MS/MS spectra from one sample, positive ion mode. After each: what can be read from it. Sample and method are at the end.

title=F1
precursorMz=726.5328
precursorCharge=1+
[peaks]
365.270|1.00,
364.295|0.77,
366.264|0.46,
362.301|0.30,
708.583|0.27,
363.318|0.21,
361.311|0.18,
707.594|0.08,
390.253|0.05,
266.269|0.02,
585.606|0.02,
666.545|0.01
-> Tentative composition C41H75NO7P+. What was isolated is the M+2 isotope of that ion. Estimated probability 0.57. Retention time: 1217 s.

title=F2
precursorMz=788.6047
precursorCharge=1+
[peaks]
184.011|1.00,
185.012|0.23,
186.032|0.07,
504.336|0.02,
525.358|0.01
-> Tentative composition C44H85NO8P+. What was isolated is the M+2 isotope of that ion. Retention time: 1278 s.

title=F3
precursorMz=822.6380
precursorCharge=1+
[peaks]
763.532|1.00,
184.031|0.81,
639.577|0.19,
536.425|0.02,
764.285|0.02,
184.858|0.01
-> Tentative composition C48H89NO7P+. This scan alone may not settle the call. Some main peaks are unassigned, so the spectrum may be mixed. Retention time: 1307 s.

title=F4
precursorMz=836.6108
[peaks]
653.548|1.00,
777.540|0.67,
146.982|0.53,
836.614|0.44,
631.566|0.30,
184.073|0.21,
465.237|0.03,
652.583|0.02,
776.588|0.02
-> A weak lead: PC 38:2, C46H88NO8P, [M+Na]+. Another ion of the same compound would help confirm this. Estimated probability 0.62. Retention time: 1349 s.
Annotated peaks: m/z 146.982 C2H5NaO4P+; m/z 777.540 C43H79NaO8P+ (C3H9N lost); m/z 836.614 C46H88NNaO8P+ (precursor)

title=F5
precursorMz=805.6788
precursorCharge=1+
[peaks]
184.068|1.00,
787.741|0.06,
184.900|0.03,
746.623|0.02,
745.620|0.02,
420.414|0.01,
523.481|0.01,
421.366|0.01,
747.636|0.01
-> Tentative composition C45H94N2O7P+. Retention time: 1360 s.

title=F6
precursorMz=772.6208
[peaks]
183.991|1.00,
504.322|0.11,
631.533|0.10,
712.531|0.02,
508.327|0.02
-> Tentative composition C44H87NO7P+. Estimated probability 0.51. Retention time: 1368 s.
Annotated peaks: m/z 183.991 C7H5O4P+•

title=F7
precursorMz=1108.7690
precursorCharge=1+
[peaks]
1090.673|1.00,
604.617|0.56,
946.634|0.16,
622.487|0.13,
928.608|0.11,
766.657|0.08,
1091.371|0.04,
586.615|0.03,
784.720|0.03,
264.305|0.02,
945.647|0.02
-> Tentative composition C58H110NO18+. This scan alone may not settle the call. Some main peaks are unassigned, so the spectrum may be mixed. Retention time: 1369 s.

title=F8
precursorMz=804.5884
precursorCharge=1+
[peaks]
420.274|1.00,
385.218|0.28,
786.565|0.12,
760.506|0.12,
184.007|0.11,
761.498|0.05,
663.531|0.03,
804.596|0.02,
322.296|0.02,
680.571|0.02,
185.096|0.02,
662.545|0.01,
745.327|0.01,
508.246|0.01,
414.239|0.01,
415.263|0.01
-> The ion is C47H83NO7P+. This scan alone may not settle the call. Retention time: 1371 s.

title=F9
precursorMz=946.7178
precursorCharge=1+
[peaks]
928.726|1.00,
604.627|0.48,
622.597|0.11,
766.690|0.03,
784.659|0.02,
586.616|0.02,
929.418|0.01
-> Tentative composition C52H100NO13+. This scan alone may not settle the call. Some main peaks are unassigned, so the spectrum may be mixed. Retention time: 1385 s.

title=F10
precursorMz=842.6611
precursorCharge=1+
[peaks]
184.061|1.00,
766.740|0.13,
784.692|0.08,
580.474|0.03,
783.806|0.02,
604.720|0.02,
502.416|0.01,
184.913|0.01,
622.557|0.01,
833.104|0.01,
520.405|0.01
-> The ion is C48H93NO8P+. This scan alone may not settle the call. Retention time: 1413 s.

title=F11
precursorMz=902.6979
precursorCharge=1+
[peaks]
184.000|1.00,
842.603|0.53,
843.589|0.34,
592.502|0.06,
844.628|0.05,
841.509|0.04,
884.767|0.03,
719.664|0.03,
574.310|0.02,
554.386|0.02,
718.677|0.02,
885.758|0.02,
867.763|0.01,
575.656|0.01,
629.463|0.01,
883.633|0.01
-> Likely the lipid PC O-46:7 (C54H96NO7P, [M+H]+). This scan alone may not settle the call. Estimated probability 0.71. Retention time: 1425 s.
Annotated peaks: m/z 184.000 C3H7NO6P+

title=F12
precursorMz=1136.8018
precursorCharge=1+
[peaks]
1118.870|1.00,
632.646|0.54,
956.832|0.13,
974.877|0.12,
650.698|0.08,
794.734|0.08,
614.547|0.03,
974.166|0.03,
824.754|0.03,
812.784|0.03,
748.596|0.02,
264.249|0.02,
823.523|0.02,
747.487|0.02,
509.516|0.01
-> Tentative composition C60H114NO18+. This scan alone may not settle the call. Some main peaks are unassigned, so the spectrum may be mixed. Retention time: 1427 s.

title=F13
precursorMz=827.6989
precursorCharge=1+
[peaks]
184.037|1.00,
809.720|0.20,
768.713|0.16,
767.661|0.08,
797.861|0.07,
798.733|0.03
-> Tentative composition C48H96N2O6P+. Estimated probability 0.51. Retention time: 1430 s.
Annotated peaks: m/z 184.037 C4H11NO5P+

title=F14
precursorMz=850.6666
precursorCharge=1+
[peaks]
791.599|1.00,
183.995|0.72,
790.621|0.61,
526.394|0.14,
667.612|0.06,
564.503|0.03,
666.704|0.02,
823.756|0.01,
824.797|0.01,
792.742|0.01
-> Tentative composition C50H93NO7P+. This scan alone may not settle the call. Estimated probability 0.72. Retention time: 1435 s.
Annotated peaks: m/z 790.621 C48H87O6P+•

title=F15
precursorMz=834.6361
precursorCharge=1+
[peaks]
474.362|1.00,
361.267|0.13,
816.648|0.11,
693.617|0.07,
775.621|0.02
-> Tentative composition C49H89NO7P+. Estimated probability 0.61. Retention time: 1442 s.
Annotated peaks: m/z 693.617 C47H81O3+

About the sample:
Sample origin: Homo sapiens
Instrument: LTQ Velos ETD
Study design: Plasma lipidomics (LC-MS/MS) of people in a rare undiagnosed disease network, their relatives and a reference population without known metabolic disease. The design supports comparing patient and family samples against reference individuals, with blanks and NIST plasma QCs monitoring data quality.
Method: LC-MS/MS lipidomics positive mode
Material: blood plasma
Clinical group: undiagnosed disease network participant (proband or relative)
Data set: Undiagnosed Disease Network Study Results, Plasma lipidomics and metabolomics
